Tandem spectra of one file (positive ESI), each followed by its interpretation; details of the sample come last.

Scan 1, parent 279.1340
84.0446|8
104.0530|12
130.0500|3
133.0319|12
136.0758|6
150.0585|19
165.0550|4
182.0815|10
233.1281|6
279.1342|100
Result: Composition C14H19N2O4+; not identified further. Class: Carboxylic acids and derivatives. This scan alone may not settle the call. RT 0.5 min.
Peak assignments: m/z 84.0446 C4H6NO+; m/z 130.0500 C5H8NO3+; m/z 136.0758 C8H10NO+; m/z 165.0550 C9H9O3+; m/z 182.0815 C9H12NO3+ loss of C5H7NO; m/z 233.1281 C13H17N2O2+ loss of CH2O2; m/z 279.1342 precursor

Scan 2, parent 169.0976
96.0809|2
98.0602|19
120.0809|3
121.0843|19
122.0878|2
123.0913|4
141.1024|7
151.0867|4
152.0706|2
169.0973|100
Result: Composition C8H13N2O2+; not identified further. RT 0.6 min.
Peak assignments: m/z 96.0809 C6H10N+ loss of C2H3NO2; m/z 98.0602 C5H8NO+ loss of C3H5NO; m/z 141.1024 C7H13N2O+ loss of CO; m/z 151.0867 C8H11N2O+ loss of H2O; m/z 152.0706 C8H10NO2+ loss of NH3; m/z 169.0973 precursor

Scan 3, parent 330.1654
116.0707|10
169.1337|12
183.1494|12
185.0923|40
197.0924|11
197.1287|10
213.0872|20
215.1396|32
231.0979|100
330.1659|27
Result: C14H24N3O6+; most likely C14H23N3O6 as [M+H]+. No structure assigned. RT 0.6 min.
Peak assignments: m/z 116.0707 C5H10NO2+; m/z 169.1337 C9H17N2O+; m/z 183.1494 C10H19N2O+; m/z 185.0923 C8H13N2O3+; m/z 197.0924 C9H13N2O3+; m/z 197.1287 C10H17N2O2+; m/z 213.0872 C9H13N2O4+; m/z 215.1396 C10H19N2O3+; m/z 231.0979 C9H15N2O5+ loss of C5H9NO; m/z 330.1659 precursor

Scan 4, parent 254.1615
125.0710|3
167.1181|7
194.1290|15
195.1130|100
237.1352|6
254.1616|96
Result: [M+H]+ of C11H19N5O2; a weak lead is Verpacamide A, NC(N)=NCCCC1NC(=O)C2CCCN2C1=O or something close to it. Class: Carboxylic acids and derivatives. RT 0.6 min.
Peak assignments: m/z 167.1181 C9H15N2O+ loss of C2H5N3O; m/z 194.1290 C10H16N3O+ loss of CH4N2O; m/z 195.1130 C10H15N2O2+ loss of CH5N3; m/z 237.1352 C11H17N4O2+ loss of NH3; m/z 254.1616 precursor
Possible structures for C11H19N5O2 [M+H]+ (probability): Verpacamide A, NC(N)=NCCCC1NC(=O)C2CCCN2C1=O (0.60); not listed (0.40)

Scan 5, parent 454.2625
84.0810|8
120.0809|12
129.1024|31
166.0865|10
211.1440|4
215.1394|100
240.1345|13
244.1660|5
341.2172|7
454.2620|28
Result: By mass alone: 120.0809 C8H10N+, 84.0810 C5H10N+. RT 0.6 min.

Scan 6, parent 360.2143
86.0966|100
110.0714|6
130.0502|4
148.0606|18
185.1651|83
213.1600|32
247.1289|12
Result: [M+H]+ of C16H29N3O6; a weak lead is Ile-Val-Glu, CCC(C)C(N)C(=O)NC(C(=O)NC(CCC(=O)O)C(=O)O)C(C)C or something close to it. Class: Polypeptides. RT 0.6 min.
Peak assignments: m/z 86.0966 C5H12N+; m/z 110.0714 C5H8N3+; m/z 148.0606 C5H10NO4+; m/z 185.1651 C10H21N2O+; m/z 213.1600 C11H21N2O2+; m/z 247.1289 C10H19N2O5+
Possible structures for C16H29N3O6 [M+H]+ (probability): Leu-Val-Glu, CC(C)CC(N)C(=O)NC(C(=O)NC(CCC(=O)O)C(=O)O)C(C)C (0.18); Ile-Val-Glu, CCC(C)C(N)C(=O)NC(C(=O)NC(CCC(=O)O)C(=O)O)C(C)C (0.09); Val-Leu-Glu, CC(C)CC(NC(=O)C(N)C(C)C)C(=O)NC(CCC(=O)O)C(=O)O (0.04); not listed (0.69)

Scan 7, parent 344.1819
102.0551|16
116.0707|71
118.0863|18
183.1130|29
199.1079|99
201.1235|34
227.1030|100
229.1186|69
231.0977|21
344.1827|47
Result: [M+H]+ of C15H25N3O6; a weak lead is Pro-Glu-Val, CC(C)C(NC(=O)C(CCC(=O)O)NC(=O)C1CCCN1)C(=O)O or something close to it. Class: Carboxylic acids and derivatives. RT 0.7 min.
Peak assignments: m/z 102.0551 C4H8NO2+; m/z 116.0707 C5H10NO2+; m/z 118.0863 C5H12NO2+; m/z 183.1130 C9H15N2O2+; m/z 199.1079 C9H15N2O3+; m/z 201.1235 C9H17N2O3+; m/z 227.1030 C10H15N2O4+; m/z 229.1186 C10H17N2O4+; m/z 231.0977 C9H15N2O5+; m/z 344.1827 precursor
Possible structures for C15H25N3O6 [M+H]+ (probability): Pro-Glu-Val, CC(C)C(NC(=O)C(CCC(=O)O)NC(=O)C1CCCN1)C(=O)O (0.60); not listed (0.40)

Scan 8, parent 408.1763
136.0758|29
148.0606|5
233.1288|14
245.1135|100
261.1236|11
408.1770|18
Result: Likely Tyr-Pro-Glu, NC(Cc1ccc(O)cc1)C(=O)N1CCCC1C(=O)NC(CCC(=O)O)C(=O)O or a close isomer (C19H25N3O7, [M+H]+). Class: Polypeptides. RT 0.7 min.
Peak assignments: m/z 136.0758 C8H10NO+; m/z 148.0606 C5H10NO4+; m/z 233.1288 C13H17N2O2+; m/z 245.1135 C10H17N2O5+; m/z 261.1236 C14H17N2O3+; m/z 408.1770 precursor
Possible structures for C19H25N3O7 [M+H]+ (probability): Tyr-Pro-Glu, NC(Cc1ccc(O)cc1)C(=O)N1CCCC1C(=O)NC(CCC(=O)O)C(=O)O (0.77); not listed (0.23)

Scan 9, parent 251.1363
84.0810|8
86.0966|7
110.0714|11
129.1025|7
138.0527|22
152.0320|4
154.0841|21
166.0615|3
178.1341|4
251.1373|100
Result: C11H20N2NaO3+; most likely C11H20N2O3 as [M+Na]+. No structure assigned. Class: Carboxylic acids and derivatives. RT 0.9 min.
Peak assignments: m/z 84.0810 C5H10N+; m/z 86.0966 C5H12N+; m/z 129.1025 C6H13N2O+; m/z 138.0527 C5H9NNaO2+; m/z 152.0320 C5H7NNaO3+ loss of C6H13N; m/z 154.0841 C6H13NNaO2+ loss of C5H7NO; m/z 251.1373 precursor
Possible structures for C11H20N2O3 [M+Na]+ (probability): Leucylproline, CC(C)CC(N)C(=O)N1CCCC1C(=O)O (0.14); H-Ile-Pro-OH, CCC(C)C(N)C(=O)N1CCCC1C(=O)O (0.08); Pro-ile, CCC(C)C(NC(=O)C1CCCN1)C(=O)O (0.06); not listed (0.72)

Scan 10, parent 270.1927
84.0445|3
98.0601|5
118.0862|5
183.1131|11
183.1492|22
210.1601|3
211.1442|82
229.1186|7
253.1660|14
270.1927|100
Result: [M+H]+ of C12H23N5O2; a weak lead is cyclo(L-Leu-Arg), CC(C)CC1NC(=O)C(CCCNC(=N)N)NC1=O or something close to it. Class: Carboxylic acids and derivatives. RT 0.9 min.
Peak assignments: m/z 84.0445 C4H6NO+; m/z 98.0601 C5H8NO+; m/z 118.0862 C5H12NO2+; m/z 183.1131 C9H15N2O2+ loss of C3H9N3; m/z 183.1492 C10H19N2O+ loss of C2H5N3O; m/z 211.1442 C11H19N2O2+ loss of CH5N3; m/z 253.1660 C12H21N4O2+ loss of NH3; m/z 270.1927 precursor
Possible structures for C12H23N5O2 [M+H]+ (probability): cyclo(L-Leu-Arg), CC(C)CC1NC(=O)C(CCCNC(=N)N)NC1=O (0.42); CCC(C)C1NC(=O)C(CCCNC(=N)N)NC1=O (in silico) (0.08); not listed (0.50)

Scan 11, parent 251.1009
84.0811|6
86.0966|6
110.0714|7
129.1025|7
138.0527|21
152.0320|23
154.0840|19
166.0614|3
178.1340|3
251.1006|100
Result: C10H16N2NaO4+; most likely C10H16N2O4 as [M+Na]+. No structure assigned. Class: Carboxylic acids and derivatives. RT 0.9 min.
Peak assignments: m/z 84.0811 C5H10N+; m/z 86.0966 C5H12N+; m/z 129.1025 C6H13N2O+; m/z 138.0527 C5H9NNaO2+; m/z 152.0320 C5H7NNaO3+ loss of C5H9NO; m/z 154.0840 C6H13NNaO2+ loss of C4H3NO2; m/z 251.1006 precursor

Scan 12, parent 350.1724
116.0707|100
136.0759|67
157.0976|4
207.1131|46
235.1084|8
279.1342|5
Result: Likely Ala-Tyr-Pro, CC(N)C(=O)NC(Cc1ccc(O)cc1)C(=O)N1CCCC1C(=O)O or a close isomer (C17H23N3O5, [M+H]+). Class: Carboxylic acids and derivatives. RT 1.0 min.
Peak assignments: m/z 116.0707 C5H10NO2+; m/z 136.0759 C8H10NO+; m/z 207.1131 C11H15N2O2+; m/z 235.1084 C12H15N2O3+; m/z 279.1342 C14H19N2O4+ loss of C3H5NO
Possible structures for C17H23N3O5 [M+H]+ (probability): Ala-Tyr-Pro, CC(N)C(=O)NC(Cc1ccc(O)cc1)C(=O)N1CCCC1C(=O)O (0.70); not listed (0.30)

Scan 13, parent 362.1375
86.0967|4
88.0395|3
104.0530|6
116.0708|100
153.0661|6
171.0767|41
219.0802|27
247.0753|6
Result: [M+H]+ of C14H23N3O6S; a weak lead is Asp-Met-Pro, CSCCC(NC(=O)C(N)CC(=O)O)C(=O)N1CCCC1C(=O)O or something close to it. Class: Carboxylic acids and derivatives. RT 1.0 min.
Peak assignments: m/z 104.0530 C4H10NS+; m/z 116.0708 C5H10NO2+; m/z 153.0661 C7H9N2O2+; m/z 171.0767 C7H11N2O3+; m/z 219.0802 C8H15N2O3S+; m/z 247.0753 C9H15N2O4S+
Possible structures for C14H23N3O6S [M+H]+ (probability): Asp-Met-Pro, CSCCC(NC(=O)C(N)CC(=O)O)C(=O)N1CCCC1C(=O)O (0.41); Met-Asp-Pro, CSCCC(N)C(=O)NC(CC(=O)O)C(=O)N1CCCC1C(=O)O (0.04); not listed (0.55)

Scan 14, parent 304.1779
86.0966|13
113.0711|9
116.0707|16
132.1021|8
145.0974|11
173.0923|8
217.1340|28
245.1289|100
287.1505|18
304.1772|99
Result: Likely N=C(N)NCCCC1NC(=O)C(Cc2ccccc2)NC1=O or a close isomer (C15H21N5O2, [M+H]+). Class: Carboxylic acids and derivatives. RT 1.1 min.
Peak assignments: m/z 86.0966 C5H12N+; m/z 113.0711 C5H9N2O+; m/z 116.0707 C5H10NO2+; m/z 132.1021 C6H14NO2+; m/z 145.0974 C6H13N2O2+; m/z 217.1340 C13H17N2O+ loss of C2H5N3O; m/z 245.1289 C14H17N2O2+ loss of CH5N3; m/z 287.1505 C15H19N4O2+ loss of NH3; m/z 304.1772 precursor
Possible structures for C15H21N5O2 [M+H]+ (probability): N=C(N)NCCCC1NC(=O)C(Cc2ccccc2)NC1=O (0.72); not listed (0.28)

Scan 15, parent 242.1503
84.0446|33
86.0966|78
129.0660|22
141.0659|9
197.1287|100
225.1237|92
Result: [M+H]+ of C11H19N3O3; a weak lead is CC(C)CC1NC(=O)C(CCC(N)=O)NC1=O or something close to it. Class: Carboxylic acids and derivatives. RT 1.1 min.
Peak assignments: m/z 84.0446 C4H6NO+; m/z 86.0966 C5H12N+; m/z 129.0660 C5H9N2O2+; m/z 141.0659 C6H9N2O2+; m/z 197.1287 C10H17N2O2+ loss of CH3NO; m/z 225.1237 C11H17N2O3+ loss of NH3
Possible structures for C11H19N3O3 [M+H]+ (probability): CC(C)CC1NC(=O)C(CCC(N)=O)NC1=O (0.64); 3-(5-butan-2-yl-3,6-dioxopiperazin-2-yl)propanamide, CCC(C)C1NC(=O)C(CCC(N)=O)NC1=O (in silico) (0.03); not listed (0.33)

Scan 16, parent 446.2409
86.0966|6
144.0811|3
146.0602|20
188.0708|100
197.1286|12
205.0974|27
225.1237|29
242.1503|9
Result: C22H32N5O5+; most likely C22H31N5O5 as [M+H]+. No structure assigned. RT 1.2 min.
Peak assignments: m/z 86.0966 C5H12N+; m/z 146.0602 C9H8NO+; m/z 188.0708 C11H10NO2+; m/z 197.1286 C10H17N2O2+; m/z 205.0974 C11H13N2O2+; m/z 225.1237 C11H17N2O3+; m/z 242.1503 C11H20N3O3+
Possible structures for C22H31N5O5 [M+H]+ (probability): CC(C)CC(NC(=O)C(N)CCC(N)=O)C(=O)NC(Cc1c[nH]c2ccccc12)C(=O)O (0.25); CCC(C)C(NC(=O)C(N)CCC(N)=O)C(=O)NC(Cc1c[nH]c2ccccc12)C(=O)O (0.06); CC(C)CC(N)C(=O)NC(CCC(N)=O)C(=O)NC(Cc1c[nH]c2ccccc12)C(=O)O (0.05); not listed (0.64)

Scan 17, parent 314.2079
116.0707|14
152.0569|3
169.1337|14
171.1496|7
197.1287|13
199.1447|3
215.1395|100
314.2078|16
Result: Likely Val-Pro-Val, CC(C)C(N)C(=O)N1CCCC1C(=O)NC(C(=O)O)C(C)C or a close isomer (C15H27N3O4, [M+H]+). RT 1.2 min.
Peak assignments: m/z 116.0707 C5H10NO2+; m/z 169.1337 C9H17N2O+; m/z 171.1496 C9H19N2O+; m/z 197.1287 C10H17N2O2+; m/z 215.1395 C10H19N2O3+ loss of C5H9NO; m/z 314.2078 precursor
Possible structures for C15H27N3O4 [M+H]+ (probability): Val-Pro-Val, CC(C)C(N)C(=O)N1CCCC1C(=O)NC(C(=O)O)C(C)C (0.71); not listed (0.29)

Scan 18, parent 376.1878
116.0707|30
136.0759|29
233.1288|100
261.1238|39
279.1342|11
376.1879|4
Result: Likely Pro-Tyr-Pro, O=C(NC(Cc1ccc(O)cc1)C(=O)N1CCCC1C(=O)O)C1CCCN1 or a close isomer (C19H25N3O5, [M+H]+). RT 1.3 min.
Peak assignments: m/z 116.0707 C5H10NO2+; m/z 136.0759 C8H10NO+; m/z 233.1288 C13H17N2O2+; m/z 261.1238 C14H17N2O3+; m/z 279.1342 C14H19N2O4+ loss of C5H7NO; m/z 376.1879 precursor
Possible structures for C19H25N3O5 [M+H]+ (probability): Pro-Tyr-Pro, O=C(NC(Cc1ccc(O)cc1)C(=O)N1CCCC1C(=O)O)C1CCCN1 (0.73); not listed (0.27)

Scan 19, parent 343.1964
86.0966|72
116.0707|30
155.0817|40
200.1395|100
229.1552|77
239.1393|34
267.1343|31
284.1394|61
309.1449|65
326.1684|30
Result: Tentative formulas, best first: C15H27N4O5+ (81% of fragment height). The first would be C15H26N4O5 as [M+H]+. If C15H27N4O5+: assigned ions: 267.1343 C13H19N2O4+, 239.1393 C12H19N2O3+, 229.1552 C11H21N2O3+, 200.1395 C9H18N3O2+, 155.0817 C7H11N2O2+, 116.0707 C5H10NO2+, 86.0966 C5H12N+. RT 1.3 min.

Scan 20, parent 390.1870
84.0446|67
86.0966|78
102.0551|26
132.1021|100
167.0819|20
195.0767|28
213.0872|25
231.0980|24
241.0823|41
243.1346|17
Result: [M+H]+ of C16H27N3O8; a weak lead is Glu-Glu-Leu, CC(C)CC(NC(=O)C(CCC(=O)O)NC(=O)C(N)CCC(=O)O)C(=O)O or something close to it. Class: Polypeptides. RT 1.4 min.
Peak assignments: m/z 84.0446 C4H6NO+; m/z 86.0966 C5H12N+; m/z 102.0551 C4H8NO2+; m/z 132.1021 C6H14NO2+; m/z 167.0819 C8H11N2O2+; m/z 195.0767 C9H11N2O3+; m/z 213.0872 C9H13N2O4+; m/z 231.0980 C9H15N2O5+; m/z 241.0823 C10H13N2O5+; m/z 243.1346 C11H19N2O4+
Possible structures for C16H27N3O8 [M+H]+ (probability): Glu-Glu-Leu, CC(C)CC(NC(=O)C(CCC(=O)O)NC(=O)C(N)CCC(=O)O)C(=O)O (0.34); Glu-Glu-Ile, CCC(C)C(NC(=O)C(CCC(=O)O)NC(=O)C(N)CCC(=O)O)C(=O)O (0.10); not listed (0.56)

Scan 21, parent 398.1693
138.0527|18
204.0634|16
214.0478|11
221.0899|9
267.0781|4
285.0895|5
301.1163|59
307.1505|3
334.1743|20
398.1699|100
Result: [M+Na]+ of C19H25N3O5; a weak lead is Pro-Tyr-Pro, O=C(NC(Cc1ccc(O)cc1)C(=O)N1CCCC1C(=O)O)C1CCCN1 or something close to it. This ion alone may not settle the call. RT 1.4 min.
Peak assignments: m/z 138.0527 C5H9NNaO2+; m/z 204.0634 C9H11NNaO3+; m/z 214.0478 C10H9NNaO3+; m/z 221.0899 C9H14N2NaO3+; m/z 301.1163 C14H18N2NaO4+ loss of C5H7NO; m/z 398.1699 precursor

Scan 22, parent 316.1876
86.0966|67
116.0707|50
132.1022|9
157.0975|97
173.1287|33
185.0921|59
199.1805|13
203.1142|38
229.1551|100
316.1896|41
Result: C14H26N3O5+; most likely C14H25N3O5 as [M+H]+. No structure assigned. RT 1.4 min.
Peak assignments: m/z 86.0966 C5H12N+; m/z 116.0707 C5H10NO2+; m/z 132.1022 C6H14NO2+; m/z 157.0975 C7H13N2O2+; m/z 173.1287 C8H17N2O2+; m/z 185.0921 C8H13N2O3+; m/z 199.1805 C11H23N2O+; m/z 229.1551 C11H21N2O3+ loss of C3H5NO2; m/z 316.1896 precursor
Possible structures for C14H25N3O5 [M+H]+ (probability): Ser-Pro-Ile, CCC(C)C(NC(=O)C1CCCN1C(=O)C(N)CO)C(=O)O (0.30); Ser-Pro-Leu, CC(C)CC(NC(=O)C1CCCN1C(=O)C(N)CO)C(=O)O (0.21); not listed (0.49)

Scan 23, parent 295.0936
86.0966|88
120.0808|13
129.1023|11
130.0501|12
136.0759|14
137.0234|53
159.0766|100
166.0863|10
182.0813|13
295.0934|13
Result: C13H15N2O6+; most likely C13H14N2O6 as [M+H]+. No structure assigned. RT 1.5 min.
Peak assignments: m/z 120.0808 C8H10N+; m/z 130.0501 C5H8NO3+; m/z 136.0759 C8H10NO+; m/z 137.0234 C7H5O3+; m/z 159.0766 C6H11N2O3+; m/z 166.0863 C9H12NO2+; m/z 182.0813 C9H12NO3+; m/z 295.0934 precursor

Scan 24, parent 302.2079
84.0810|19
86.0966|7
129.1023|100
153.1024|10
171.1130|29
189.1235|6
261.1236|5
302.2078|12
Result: C14H28N3O4+; most likely C14H27N3O4 as [M+H]+. No structure assigned. Class: Carboxylic acids and derivatives. RT 1.5 min.
Peak assignments: m/z 84.0810 C5H10N+; m/z 86.0966 C5H12N+; m/z 129.1023 C6H13N2O+; m/z 153.1024 C8H13N2O+; m/z 171.1130 C8H15N2O2+; m/z 189.1235 C8H17N2O3+; m/z 302.2078 precursor
Possible structures for C14H27N3O4 [M+H]+ (probability): CC(=O)NC(CCCCN)C(=O)NC(CC(C)C)C(=O)O (in silico) (0.08); CCC(C)C(NC(=O)C(CCCCN)NC(C)=O)C(=O)O (in silico) (0.03); not listed (0.89)

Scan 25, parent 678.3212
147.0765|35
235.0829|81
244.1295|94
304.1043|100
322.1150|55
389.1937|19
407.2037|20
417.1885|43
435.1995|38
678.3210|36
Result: Tentative composition C29H44N9O10+. Class: Polypeptides. RT 1.5 min.
Peak assignments: m/z 147.0765 C5H11N2O3+; m/z 235.0829 C10H11N4O3+; m/z 244.1295 C10H18N3O4+; m/z 678.3210 precursor

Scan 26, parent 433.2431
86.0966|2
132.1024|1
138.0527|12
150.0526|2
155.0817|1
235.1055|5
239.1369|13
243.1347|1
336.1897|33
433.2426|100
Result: [M+Na]+ of C20H34N4O5; a weak lead is CC(C)C(N)C(=O)NC(C(=O)N1CCCC1C(=O)N1CCCC1C(=O)O)C(C)C or something close to it. Class: Polypeptides. RT 1.5 min.
Peak assignments: m/z 86.0966 C5H12N+; m/z 138.0527 C5H9NNaO2+; m/z 150.0526 C6H9NNaO2+; m/z 235.1055 C10H16N2NaO3+; m/z 239.1369 C10H20N2NaO3+; m/z 336.1897 C15H27N3NaO4+ loss of C5H7NO; m/z 433.2426 precursor
Possible structures for C20H34N4O5 [M+Na]+ (probability): CC(C)C(N)C(=O)NC(C(=O)N1CCCC1C(=O)N1CCCC1C(=O)O)C(C)C (0.65); not listed (0.35)

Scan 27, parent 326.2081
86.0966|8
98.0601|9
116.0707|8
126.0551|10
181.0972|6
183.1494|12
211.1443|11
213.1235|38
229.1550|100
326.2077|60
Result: [M+H]+ of C16H27N3O4; a weak lead is Pro-Pro-Ile, CCC(C)C(NC(=O)C1CCCN1C(=O)C1CCCN1)C(=O)O or something close to it. Class: Polypeptides. RT 1.5 min.
Peak assignments: m/z 86.0966 C5H12N+; m/z 98.0601 C5H8NO+; m/z 116.0707 C5H10NO2+; m/z 126.0551 C6H8NO2+; m/z 181.0972 C9H13N2O2+; m/z 183.1494 C10H19N2O+; m/z 211.1443 C11H19N2O2+; m/z 213.1235 C10H17N2O3+; m/z 229.1550 C11H21N2O3+ loss of C5H7NO; m/z 326.2077 precursor
Possible structures for C16H27N3O4 [M+H]+ (probability): Pro-Ile-Pro, CCC(C)C(NC(=O)C1CCCN1)C(=O)N1CCCC1C(=O)O (0.20); Pro-Pro-Ile, CCC(C)C(NC(=O)C1CCCN1C(=O)C1CCCN1)C(=O)O (0.11); Pro-Leu-Pro, CC(C)CC(NC(=O)C1CCCN1)C(=O)N1CCCC1C(=O)O (0.08); Pro-Pro-Leu, CC(C)CC(NC(=O)C1CCCN1C(=O)C1CCCN1)C(=O)O (0.05); not listed (0.56)

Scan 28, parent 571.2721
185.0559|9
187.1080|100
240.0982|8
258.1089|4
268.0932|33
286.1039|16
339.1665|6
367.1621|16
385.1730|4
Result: C24H39N6O10+; most likely C24H38N6O10 as [M+H]+. No structure assigned. RT 1.5 min.
Peak assignments: m/z 185.0559 C7H9N2O4+; m/z 187.1080 C8H15N2O3+; m/z 240.0982 C10H14N3O4+; m/z 258.1089 C10H16N3O5+; m/z 268.0932 C11H14N3O5+; m/z 286.1039 C11H16N3O6+

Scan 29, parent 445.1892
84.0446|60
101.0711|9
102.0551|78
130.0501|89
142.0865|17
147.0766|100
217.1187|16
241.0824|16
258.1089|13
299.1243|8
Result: Likely magnesium adduct ion: MgC16H36NO9Cl+. RT 1.6 min.

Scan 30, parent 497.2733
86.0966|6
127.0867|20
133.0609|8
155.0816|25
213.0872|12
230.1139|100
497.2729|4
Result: [M+H]+ of C22H36N6O7; a weak lead is CCC(C)C(NC(=O)C1CCCN1C(=O)CN)C(=O)N1CCCC1C(=O)NC(CC(N)=O)C(=O)O or something close to it. Class: Polypeptides. RT 1.6 min.
Peak assignments: m/z 86.0966 C5H12N+; m/z 127.0867 C6H11N2O+; m/z 133.0609 C4H9N2O3+; m/z 155.0816 C7H11N2O2+; m/z 213.0872 C9H13N2O4+; m/z 230.1139 C9H16N3O4+; m/z 497.2729 precursor
Possible structures for C22H36N6O7 [M+H]+ (probability): CCC(C)C(NC(=O)C1CCCN1C(=O)CN)C(=O)N1CCCC1C(=O)NC(CC(N)=O)C(=O)O (0.30); CC(C)CC(NC(=O)C1CCCN1C(=O)CN)C(=O)N1CCCC1C(=O)NC(CC(N)=O)C(=O)O (in silico) (0.10); not listed (0.60)

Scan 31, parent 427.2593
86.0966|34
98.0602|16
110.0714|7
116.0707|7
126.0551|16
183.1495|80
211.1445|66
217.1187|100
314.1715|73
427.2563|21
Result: By mass alone: 126.0551 C6H8NO2+, 116.0707 C5H10NO2+, 110.0714 C5H8N3+, 98.0602 C5H8NO+, 86.0966 C5H12N+. Possible markers: 86.0966 (leucine or isoleucine immonium). RT 1.6 min.

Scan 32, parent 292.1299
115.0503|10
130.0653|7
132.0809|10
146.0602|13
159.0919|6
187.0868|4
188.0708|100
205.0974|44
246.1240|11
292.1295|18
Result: Likely NC(CO)C(=O)NC(Cc1c[nH]c2ccccc12)C(=O)O or a close isomer (C14H17N3O4, [M+H]+). Class: Carboxylic acids and derivatives. RT 1.6 min.
Peak assignments: m/z 115.0503 C4H7N2O2+; m/z 130.0653 C9H8N+; m/z 132.0809 C9H10N+; m/z 146.0602 C9H8NO+; m/z 159.0919 C10H11N2+; m/z 188.0708 C11H10NO2+; m/z 205.0974 C11H13N2O2+ loss of C3H5NO2; m/z 246.1240 C13H16N3O2+ loss of CH2O2; m/z 292.1295 precursor
Possible structures for C14H17N3O4 [M+H]+ (probability): NC(CO)C(=O)NC(Cc1c[nH]c2ccccc12)C(=O)O (0.73); not listed (0.27)

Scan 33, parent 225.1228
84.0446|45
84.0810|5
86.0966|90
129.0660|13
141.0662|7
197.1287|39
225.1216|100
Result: Mass differences fit CO to 197.1287. Tentative formulas, best first: C11H17N2O3+ (94% of fragment height). The first would be C11H16N2O3 as [M+H]+. If C11H17N2O3+: fragments: 197.1287 C10H17N2O2+, 141.0662 C6H9N2O2+, 129.0660 C5H9N2O2+, 86.0966 C5H12N+, 84.0810 C5H10N+, 84.0446 C4H6NO+. RT 1.7 min.

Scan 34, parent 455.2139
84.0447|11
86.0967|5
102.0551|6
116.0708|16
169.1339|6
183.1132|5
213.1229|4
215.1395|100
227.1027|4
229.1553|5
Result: Tentative composition C20H31N4O8+. RT 1.8 min.
Peak assignments: m/z 84.0447 C4H6NO+; m/z 86.0967 C5H12N+; m/z 102.0551 C4H8NO2+; m/z 116.0708 C5H10NO2+; m/z 169.1339 C9H17N2O+; m/z 183.1132 C9H15N2O2+; m/z 213.1229 C10H17N2O3+; m/z 215.1395 C10H19N2O3+; m/z 227.1027 C10H15N2O4+; m/z 229.1553 C11H21N2O3+
Possible structures (probability): CC(C)C(NC(=O)C1CCCN1C(=O)C(CCC(=O)O)NC(=O)C1CCC(=O)N1)C(=O)O as [M+H]+ (in silico) (0.09); CC(C)C(NC(=O)C1CCCN1C(=O)C(CCC(=O)O)NC(=O)C(N)CCC(=O)O)C(=O)O as [M+H-H2O]+ (in silico) (0.05); not listed (0.86)

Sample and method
Source: Bacillus subtilis
Mass spectrometer: Q Exactive
Dataset: Bacillus-Fungus interaction IV
Keywords: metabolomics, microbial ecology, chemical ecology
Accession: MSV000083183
